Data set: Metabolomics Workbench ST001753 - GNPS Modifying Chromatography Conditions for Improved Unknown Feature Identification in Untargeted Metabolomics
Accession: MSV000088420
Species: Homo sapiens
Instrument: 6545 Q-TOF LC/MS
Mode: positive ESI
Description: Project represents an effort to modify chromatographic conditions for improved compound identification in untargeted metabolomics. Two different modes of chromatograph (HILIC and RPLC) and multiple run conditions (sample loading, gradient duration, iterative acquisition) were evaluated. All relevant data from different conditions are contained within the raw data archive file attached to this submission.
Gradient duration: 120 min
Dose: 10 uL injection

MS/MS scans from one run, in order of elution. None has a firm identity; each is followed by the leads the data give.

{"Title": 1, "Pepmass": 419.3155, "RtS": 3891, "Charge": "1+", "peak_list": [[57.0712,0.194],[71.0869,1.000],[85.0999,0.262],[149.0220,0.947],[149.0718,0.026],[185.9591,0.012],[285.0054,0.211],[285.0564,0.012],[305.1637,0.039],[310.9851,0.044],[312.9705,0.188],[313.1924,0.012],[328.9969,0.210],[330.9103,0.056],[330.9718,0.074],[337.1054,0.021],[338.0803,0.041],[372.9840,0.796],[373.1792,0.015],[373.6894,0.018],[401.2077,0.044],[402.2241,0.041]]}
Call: Tentative composition C26H43O4+. This spectrum alone may not be enough to confirm it.

{"Title": 2, "Pepmass": 114.0546, "RtS": 3900, "Charge": "1+", "peak_list": [[43.0545,0.086,"C3H7+"],[56.0496,1.000,"C3H6N+"],[56.9650,0.063],[58.0279,0.112,"C2H4NO+"],[59.0127,0.051,"C2H3O2+"],[68.0469,0.071],[86.0604,0.267,"C4H8NO+"],[100.0051,0.015]]}
Call: C5H8NO2+; most likely C5H7NO2 as [M+H]+. No structure assigned.
Possible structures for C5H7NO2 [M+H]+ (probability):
  18% N-Methylsuccinimide, CN1C(=O)CCC1=O
  3% 2-ethylidene-1,3-oxazolidin-4-one, CC=C1NC(=O)CO1
  79% something else

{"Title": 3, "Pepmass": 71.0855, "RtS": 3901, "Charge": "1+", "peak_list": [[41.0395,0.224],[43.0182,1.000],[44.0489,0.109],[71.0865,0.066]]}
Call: Tentative composition C5H11+. This scan alone may not settle the call. Much of the strong signal is not assigned to this ion.

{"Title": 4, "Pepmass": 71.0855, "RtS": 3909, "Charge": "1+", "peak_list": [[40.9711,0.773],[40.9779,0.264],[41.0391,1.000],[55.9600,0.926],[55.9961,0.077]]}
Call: Ion formula C5H11+; adduct and structure open.

{"Title": 5, "Pepmass": 235.0915, "RtS": 3915, "Charge": "1+", "peak_list": [[56.0498,1.000,"C3H6N+"],[56.0760,0.054],[74.0600,0.156,"C3H8NO+"],[95.0823,0.123],[102.0553,0.460,"C4H8NO2+"],[102.0883,0.025],[114.0553,0.228,"C5H8NO2+"],[132.0651,0.198,"C5H10NO3+"],[132.1128,0.012],[160.0621,0.067],[235.0884,0.153]]}
Call: Tentatively Ethylenediaminetriacetic acid, O=C(O)CNCCN(CC(=O)O)CC(=O)O (C8H14N2O6, [M+H]+). Class: Carboxylic acids and derivatives.
Possible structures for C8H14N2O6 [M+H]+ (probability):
  64% Ethylenediaminetriacetic acid, O=C(O)CNCCN(CC(=O)O)CC(=O)O
  36% something else

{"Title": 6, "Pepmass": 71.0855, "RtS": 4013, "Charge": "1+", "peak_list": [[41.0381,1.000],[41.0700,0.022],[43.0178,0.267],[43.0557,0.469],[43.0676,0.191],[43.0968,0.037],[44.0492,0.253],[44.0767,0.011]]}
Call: Ion formula C5H11+; adduct and structure open. May be an in-source fragment.

{"Title": 7, "Pepmass": 134.1170, "RtS": 4352, "Charge": "1+", "peak_list": [[42.0335,0.039],[58.0640,0.280,"C3H8N+"],[58.0841,0.053],[64.9269,0.306],[64.9480,0.018],[70.0649,0.013],[77.0392,0.320],[77.0733,0.014],[77.1090,0.016],[86.0963,1.000,"C5H12N+"],[134.1193,0.022]]}
Call: C6H16NO2+; most likely C6H15NO2 as [M+H]+. No structure assigned.

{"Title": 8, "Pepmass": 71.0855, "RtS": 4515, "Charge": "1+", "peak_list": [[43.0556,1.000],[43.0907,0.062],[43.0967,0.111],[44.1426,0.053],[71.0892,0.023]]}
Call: Ion formula C5H11+; adduct and structure open. This scan alone may not settle the call.

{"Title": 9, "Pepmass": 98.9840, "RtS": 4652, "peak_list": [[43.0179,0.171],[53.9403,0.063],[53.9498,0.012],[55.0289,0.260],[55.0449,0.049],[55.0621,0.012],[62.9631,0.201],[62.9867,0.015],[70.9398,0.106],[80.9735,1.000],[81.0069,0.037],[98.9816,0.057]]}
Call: Likely inorganic or metal-containing ion.

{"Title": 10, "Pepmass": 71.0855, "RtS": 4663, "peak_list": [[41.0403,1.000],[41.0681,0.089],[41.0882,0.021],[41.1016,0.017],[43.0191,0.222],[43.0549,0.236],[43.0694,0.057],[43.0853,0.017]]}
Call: Ion formula C5H11+; adduct and structure open. May be an in-source fragment. Much of the strong signal is not assigned to this ion.

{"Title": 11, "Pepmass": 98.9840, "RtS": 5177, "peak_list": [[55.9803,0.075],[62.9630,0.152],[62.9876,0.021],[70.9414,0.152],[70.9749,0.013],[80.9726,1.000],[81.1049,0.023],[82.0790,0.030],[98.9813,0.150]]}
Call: Likely inorganic or metal-containing ion.

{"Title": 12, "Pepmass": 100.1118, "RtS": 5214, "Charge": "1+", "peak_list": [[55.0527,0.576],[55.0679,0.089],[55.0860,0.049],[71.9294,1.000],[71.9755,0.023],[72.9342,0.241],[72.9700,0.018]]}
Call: Ion formula C6H14N+; adduct and structure open. Much of the strong signal is not assigned to this ion.

{"Title": 13, "Pepmass": 71.0855, "RtS": 5310, "Charge": "1+", "peak_list": [[41.0384,1.000,"C3H5+"],[41.0679,0.050],[43.0171,0.103],[49.8010,0.039],[53.0372,0.138],[71.0857,0.063,"precursor"]]}
Call: Ion formula C5H11+; adduct and structure open.

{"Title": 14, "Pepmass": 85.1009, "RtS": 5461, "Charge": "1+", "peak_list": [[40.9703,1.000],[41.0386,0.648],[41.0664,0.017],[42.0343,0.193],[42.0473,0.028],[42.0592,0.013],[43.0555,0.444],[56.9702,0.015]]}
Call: Ion formula C6H13+; adduct and structure open. This scan alone may not settle the call. Much of the strong signal is not assigned to this ion.

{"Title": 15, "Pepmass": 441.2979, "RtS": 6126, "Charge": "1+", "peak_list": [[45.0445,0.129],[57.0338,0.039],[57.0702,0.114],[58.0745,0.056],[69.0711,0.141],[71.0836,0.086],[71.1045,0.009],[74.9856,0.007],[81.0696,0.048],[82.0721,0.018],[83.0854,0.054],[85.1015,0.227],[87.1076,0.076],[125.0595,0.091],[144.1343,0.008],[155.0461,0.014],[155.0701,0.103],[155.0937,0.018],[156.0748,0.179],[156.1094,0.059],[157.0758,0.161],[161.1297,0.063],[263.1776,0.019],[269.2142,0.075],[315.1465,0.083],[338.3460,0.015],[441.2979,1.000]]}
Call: Tentative composition C28H41O4+. This spectrum alone may not be enough to confirm it.

{"Title": 16, "Pepmass": 461.3608, "RtS": 6130, "Charge": "1+", "peak_list": [[57.0699,0.088,"C4H9+"],[59.0492,0.126,"C3H7O+"],[71.0861,0.099,"C5H11+"],[85.1011,0.329,"C6H13+"],[149.0236,0.023,"C8H5O3+"],[246.2257,0.036],[264.2382,0.070],[287.9495,0.008],[321.2032,0.076],[321.2674,0.005],[335.2096,0.022],[461.3635,1.000,"precursor"]]}
Call: Tentative composition C29H49O4+.
Possible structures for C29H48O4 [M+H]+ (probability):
  14% CC(C)CCCCCCCCCCOC(=O)c1ccccc1C(=O)OCCCCCC(C)C
  4% CC(C)CCCCCCCCOC(=O)c1ccccc1C(=O)OCCCCCCCC(C)C
  82% something else

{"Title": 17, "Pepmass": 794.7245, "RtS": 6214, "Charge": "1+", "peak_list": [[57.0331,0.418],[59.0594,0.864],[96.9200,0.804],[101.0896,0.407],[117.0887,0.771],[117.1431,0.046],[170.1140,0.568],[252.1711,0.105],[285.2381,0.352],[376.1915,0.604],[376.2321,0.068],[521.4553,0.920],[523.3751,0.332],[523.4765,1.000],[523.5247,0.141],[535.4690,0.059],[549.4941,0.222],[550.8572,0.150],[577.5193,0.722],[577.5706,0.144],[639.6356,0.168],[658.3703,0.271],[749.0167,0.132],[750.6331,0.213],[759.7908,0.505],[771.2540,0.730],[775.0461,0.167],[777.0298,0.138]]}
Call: Tentative composition C49H96NO6+. Much of the strong signal is not assigned to this ion.

{"Title": 18, "Pepmass": 118.1221, "RtS": 6355, "Charge": "1+", "peak_list": [[44.0503,1.000,"C2H6N+"],[45.0345,0.352,"C2H5O+"],[45.0622,0.016],[46.0642,0.027],[56.0489,0.038],[57.0556,0.072],[58.0660,0.425,"C3H8N+"],[59.0750,0.964],[62.9285,0.293],[62.9586,0.014],[72.0817,0.572,"C4H10N+"],[74.0612,0.244],[74.0910,0.140],[86.0973,0.424,"C5H12N+"],[100.1122,0.917,"C6H14N+"],[118.1242,0.339]]}
Call: [M+H]+ of C6H15NO, probably N,N-Diethylethanolamine, CCN(CC)CCO. Class: Organonitrogen compounds.
Possible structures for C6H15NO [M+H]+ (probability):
  77% N,N-Diethylethanolamine, CCN(CC)CCO
  23% something else

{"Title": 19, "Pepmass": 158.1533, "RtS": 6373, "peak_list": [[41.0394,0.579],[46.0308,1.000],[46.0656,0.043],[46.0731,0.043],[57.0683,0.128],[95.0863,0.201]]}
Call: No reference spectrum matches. No confident formula. Fragments with one fitting formula: 41.0394 C3H5+.
